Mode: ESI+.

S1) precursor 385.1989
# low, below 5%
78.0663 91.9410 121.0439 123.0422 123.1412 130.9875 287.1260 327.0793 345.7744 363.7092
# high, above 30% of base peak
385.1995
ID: Tentative composition C21H30NaO5+.

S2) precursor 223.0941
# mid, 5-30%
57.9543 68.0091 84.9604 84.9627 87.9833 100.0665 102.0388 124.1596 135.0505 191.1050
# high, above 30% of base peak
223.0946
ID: Tentative composition C10H16NaO4+.

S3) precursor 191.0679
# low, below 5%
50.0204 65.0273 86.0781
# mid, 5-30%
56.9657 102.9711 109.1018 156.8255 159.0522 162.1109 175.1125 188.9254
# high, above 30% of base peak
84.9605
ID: Ion formula C9H12NaO3+; adduct and structure open. Another ion of the same compound would help confirm this. Much of the strong signal is not assigned to this ion.

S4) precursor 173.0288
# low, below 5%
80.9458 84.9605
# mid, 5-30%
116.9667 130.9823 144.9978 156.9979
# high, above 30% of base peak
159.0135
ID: Likely magnesium adduct ion: MgC4H6N4ONa+. Estimated probability 0.83.

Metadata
MS platform: Q Exactive
Run type: standard
Material: chemical standards for GNPS library
Study: MSMS-Chooser - GNPS00007
MassIVE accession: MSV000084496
